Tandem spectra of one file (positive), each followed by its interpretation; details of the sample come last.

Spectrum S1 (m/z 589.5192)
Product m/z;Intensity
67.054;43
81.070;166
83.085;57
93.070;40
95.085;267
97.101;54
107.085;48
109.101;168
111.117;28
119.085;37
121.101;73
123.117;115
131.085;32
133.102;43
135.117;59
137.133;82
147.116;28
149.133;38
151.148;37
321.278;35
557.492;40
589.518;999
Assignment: Tentative composition C38H69O4+. This ion alone may not settle the call. (p = 0.82). It comes off at 15.3 min.
Assigned peaks: 589.518 = precursor; 557.492 = C37H65O3+; 321.278 = C21H37O2+; 151.148 = C11H19+; 149.133 = C11H17+; 147.116 = C11H15+; 137.133 = C10H17+; 135.117 = C10H15+; 133.102 = C10H13+; 131.085 = C10H11+; 123.117 = C9H15+; 121.101 = C9H13+; 119.085 = C9H11+; 111.117 = C8H15+; 109.101 = C8H13+; 107.085 = C8H11+; 97.101 = C7H13+; 95.085 = C7H11+; 93.070 = C7H9+; 83.085 = C6H11+; 81.070 = C6H9+; 67.054 = C5H7+

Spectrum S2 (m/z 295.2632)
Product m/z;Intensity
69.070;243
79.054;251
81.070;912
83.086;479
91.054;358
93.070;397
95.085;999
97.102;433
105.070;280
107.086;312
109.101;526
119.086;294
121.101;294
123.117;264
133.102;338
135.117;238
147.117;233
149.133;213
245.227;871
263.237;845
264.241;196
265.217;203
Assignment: A weak lead: FA 18:1;O methyl ester, C19H36O3, [M+H-H2O]+. (p = 0.65). It comes off at 15.3 min.
Assigned peaks: 263.237 = C18H31O+; 245.227 = C18H29+; 149.133 = C11H17+; 147.117 = C11H15+; 135.117 = C10H15+; 133.102 = C10H13+; 123.117 = C9H15+; 121.101 = C9H13+; 119.086 = C9H11+; 109.101 = C8H13+; 107.086 = C8H11+; 105.070 = C8H9+; 97.102 = C7H13+; 95.085 = C7H11+; 93.070 = C7H9+; 91.054 = C7H7+; 83.086 = C6H11+; 81.070 = C6H9+; 79.054 = C6H7+; 69.070 = C5H9+

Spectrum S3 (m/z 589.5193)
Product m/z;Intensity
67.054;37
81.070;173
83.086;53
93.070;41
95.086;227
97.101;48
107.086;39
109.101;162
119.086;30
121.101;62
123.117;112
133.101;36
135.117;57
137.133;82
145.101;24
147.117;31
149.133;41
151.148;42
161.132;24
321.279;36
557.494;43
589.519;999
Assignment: Tentative composition C38H69O4+. This ion alone may not settle the call. (p = 0.71). It comes off at 15.4 min.
Assigned peaks: 589.519 = precursor; 557.494 = C37H65O3+; 321.279 = C21H37O2+; 161.132 = C12H17+; 151.148 = C11H19+; 149.133 = C11H17+; 147.117 = C11H15+; 145.101 = C11H13+; 137.133 = C10H17+; 135.117 = C10H15+; 133.101 = C10H13+; 123.117 = C9H15+; 121.101 = C9H13+; 119.086 = C9H11+; 109.101 = C8H13+; 107.086 = C8H11+; 97.101 = C7H13+; 95.086 = C7H11+; 93.070 = C7H9+; 83.086 = C6H11+; 81.070 = C6H9+; 67.054 = C5H7+

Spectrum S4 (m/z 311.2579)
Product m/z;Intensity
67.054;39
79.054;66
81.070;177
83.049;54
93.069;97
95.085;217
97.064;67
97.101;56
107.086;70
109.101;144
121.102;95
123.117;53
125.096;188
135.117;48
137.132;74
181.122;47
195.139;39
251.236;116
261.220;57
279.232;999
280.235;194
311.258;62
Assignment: Likely the lipid FA 18:2;O methyl ester (C19H34O3, [M+H]+). (p = 0.74). It comes off at 15.8 min.
Assigned peaks: 311.258 = precursor; 279.232 = C18H31O2+; 261.220 = C18H29O+; 251.236 = C17H31O+; 181.122 = C11H17O2+; 137.132 = C10H17+; 135.117 = C10H15+; 125.096 = C8H13O+; 123.117 = C9H15+; 121.102 = C9H13+; 109.101 = C8H13+; 107.086 = C8H11+; 97.101 = C7H13+; 97.064 = C6H9O+; 95.085 = C7H11+; 93.069 = C7H9+; 83.049 = C5H7O+; 81.070 = C6H9+; 79.054 = C6H7+

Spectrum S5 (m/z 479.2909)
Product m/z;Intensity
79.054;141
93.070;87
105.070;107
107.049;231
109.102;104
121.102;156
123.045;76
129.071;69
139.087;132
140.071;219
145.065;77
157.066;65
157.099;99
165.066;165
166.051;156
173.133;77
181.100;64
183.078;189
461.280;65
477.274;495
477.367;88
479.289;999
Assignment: Likely formula C29H38N2O4 ([M+H]+, ion C29H39N2O4+). (p = 0.98). It comes off at 15.8 min.
Assigned peaks: 479.289 = precursor; 461.280 = C29H37N2O3+; 181.100 = C14H13+; 173.133 = C13H17+; 165.066 = C8H9N2O2+; 157.066 = C11H9O+; 145.065 = C10H9O+; 140.071 = C7H10NO2+; 139.087 = C7H11N2O+; 129.071 = C10H9+; 123.045 = C7H7O2+; 121.102 = C9H13+; 109.102 = C8H13+; 107.049 = C7H7O+; 105.070 = C8H9+; 93.070 = C7H9+; 79.054 = C6H7+
Structure candidates for C29H38N2O4 [M+H]+, most likely first: Ikarugamycin, CCC1C(C)CC2C1C=CC1C3CC=CC(=O)NCCCC4NC(=O)C(=C(O)C=CC3CC12)C4=O 0.46; pactamide C, CCC1CC2CC3C=CC=CC(=O)NCCCC4NC(=O)C(=C4O)C(=O)C=CC=CCC3C2C1C 0.09; not listed 0.45

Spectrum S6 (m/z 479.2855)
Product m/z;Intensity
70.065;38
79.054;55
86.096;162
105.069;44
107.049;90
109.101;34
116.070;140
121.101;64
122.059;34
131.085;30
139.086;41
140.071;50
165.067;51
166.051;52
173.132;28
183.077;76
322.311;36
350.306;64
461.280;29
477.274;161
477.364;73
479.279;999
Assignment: Fragments with one fitting formula: 173.132 C13H17+, 140.071 C7H10NO2+, 139.086 C7H11N2O+, 121.101 C9H13+, 116.070 C5H10NO2+, 109.101 C8H13+, 107.049 C7H7O+, 105.069 C8H9+, 86.096 C5H12N+, 79.054 C6H7+, 70.065 C4H8N+. It comes off at 16.1 min.

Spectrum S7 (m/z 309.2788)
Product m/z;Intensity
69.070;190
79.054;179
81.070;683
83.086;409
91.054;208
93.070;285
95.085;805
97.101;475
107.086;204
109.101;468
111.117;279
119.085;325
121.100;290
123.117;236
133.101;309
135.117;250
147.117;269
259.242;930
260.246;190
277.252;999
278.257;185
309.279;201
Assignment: A weak lead: FA 19:2 methyl ester, C20H36O2, [M+H]+. (p = 0.53). It comes off at 16.1 min.
Assigned peaks: 309.279 = precursor; 277.252 = C19H33O+; 259.242 = C19H31+; 147.117 = C11H15+; 135.117 = C10H15+; 133.101 = C10H13+; 123.117 = C9H15+; 121.100 = C9H13+; 119.085 = C9H11+; 111.117 = C8H15+; 109.101 = C8H13+; 107.086 = C8H11+; 97.101 = C7H13+; 95.085 = C7H11+; 93.070 = C7H9+; 91.054 = C7H7+; 83.086 = C6H11+; 81.070 = C6H9+; 79.054 = C6H7+; 69.070 = C5H9+

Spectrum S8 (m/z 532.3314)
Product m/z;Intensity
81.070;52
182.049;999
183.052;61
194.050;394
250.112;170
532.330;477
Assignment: Fragments with one fitting formula: 81.070 C6H9+. Candidate ion formulas, none certain: C27H52NO5P2+ (100% of fragment height). It comes off at 16.3 min.

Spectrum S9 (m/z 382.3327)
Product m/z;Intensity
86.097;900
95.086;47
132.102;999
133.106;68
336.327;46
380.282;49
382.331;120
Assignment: Likely formula C23H43NO3 ([M+H]+, ion C23H44NO3+). Class: Carboxylic acids and derivatives. (p = 0.98). It comes off at 16.3 min.
Assigned peaks: 382.331 = precursor; 336.327 = C22H42NO+; 132.102 = C6H14NO2+; 95.086 = C7H11+; 86.097 = C5H12N+

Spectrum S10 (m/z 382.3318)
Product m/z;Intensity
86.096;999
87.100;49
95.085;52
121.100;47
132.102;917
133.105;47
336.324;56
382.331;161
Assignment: Likely formula C23H43NO3 ([M+H]+, ion C23H44NO3+). Class: Carboxylic acids and derivatives. (p = 0.98). It comes off at 16.3 min.
Assigned peaks: 382.331 = precursor; 132.102 = C6H14NO2+; 121.100 = C9H13+; 95.085 = C7H11+; 86.096 = C5H12N+

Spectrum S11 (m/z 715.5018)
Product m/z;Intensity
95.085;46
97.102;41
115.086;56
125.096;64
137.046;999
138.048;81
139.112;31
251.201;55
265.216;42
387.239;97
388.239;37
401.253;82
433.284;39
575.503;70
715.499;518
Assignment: Fragments with one fitting formula: 137.046 C5H5N4O+, 125.096 C8H13O+, 115.086 C5H11N2O+. It comes off at 16.5 min.

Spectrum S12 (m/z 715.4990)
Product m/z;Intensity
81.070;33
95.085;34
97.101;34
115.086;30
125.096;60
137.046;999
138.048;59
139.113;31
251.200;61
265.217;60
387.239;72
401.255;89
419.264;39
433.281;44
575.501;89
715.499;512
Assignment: Fragments with one fitting formula: 137.046 C5H5N4O+, 125.096 C8H13O+. It comes off at 16.6 min.

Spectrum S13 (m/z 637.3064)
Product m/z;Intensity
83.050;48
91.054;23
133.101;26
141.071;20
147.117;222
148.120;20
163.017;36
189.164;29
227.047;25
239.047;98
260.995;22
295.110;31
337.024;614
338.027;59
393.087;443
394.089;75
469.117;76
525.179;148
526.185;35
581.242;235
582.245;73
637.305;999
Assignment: Likely formula C33H50O8P2 ([M+H]+, ion C33H51O8P2+). (p = 0.80). It comes off at 16.7 min.
Assigned peaks: 637.305 = precursor; 581.242 = C29H43O8P2+; 525.179 = C25H35O8P2+; 469.117 = C21H27O8P2+; 393.087 = C15H23O8P2+; 337.024 = C11H15O8P2+; 295.110 = C15H20O4P+; 239.047 = C11H12O4P+; 227.047 = C10H12O4P+; 189.164 = C14H21+; 147.117 = C11H15+; 133.101 = C10H13+; 83.050 = C5H7O+
Structure candidates for C33H50O8P2 [M+H]+, most likely first: CC(C)(C)c1ccc(OP2(=O)OCC3(CO2)COP(=O)(Oc2ccc(C(C)(C)C)cc2C(C)(C)C)OC3)c(C(C)(C)C)c1 0.48; not listed 0.52

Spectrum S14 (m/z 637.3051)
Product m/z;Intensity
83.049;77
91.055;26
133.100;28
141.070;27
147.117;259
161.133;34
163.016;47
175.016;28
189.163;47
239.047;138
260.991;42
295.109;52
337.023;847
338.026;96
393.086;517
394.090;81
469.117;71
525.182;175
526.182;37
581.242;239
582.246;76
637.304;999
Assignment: Tentative composition C33H51O8P2+. (p = 0.58). It comes off at 16.7 min.
Assigned peaks: 637.304 = precursor; 581.242 = C29H43O8P2+; 525.182 = C25H35O8P2+; 469.117 = C21H27O8P2+; 393.086 = C15H23O8P2+; 337.023 = C11H15O8P2+; 295.109 = C15H20O4P+; 260.991 = C5H11O8P2+; 239.047 = C11H12O4P+; 189.163 = C14H21+; 163.016 = C5H8O4P+; 161.133 = C12H17+; 147.117 = C11H15+; 83.049 = C5H7O+
Structure candidates for C33H50O8P2 [M+H]+, most likely first: CC(C)(C)c1ccc(OP2(=O)OCC3(CO2)COP(=O)(Oc2ccc(C(C)(C)C)cc2C(C)(C)C)OC3)c(C(C)(C)C)c1 0.46; not listed 0.54

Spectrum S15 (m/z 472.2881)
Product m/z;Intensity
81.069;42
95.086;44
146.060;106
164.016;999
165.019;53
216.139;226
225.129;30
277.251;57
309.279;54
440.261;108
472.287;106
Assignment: Mass differences fit CH4O to 440.261. Candidate ion formulas, none certain: C22H43NNaO8+ (89% of fragment height). It comes off at 16.8 min.

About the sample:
Organism: Pseudoalteromonas
MS platform: impact II
Material: bacterial culture from coral isolate
Extract: fresh (wet) material
Accession: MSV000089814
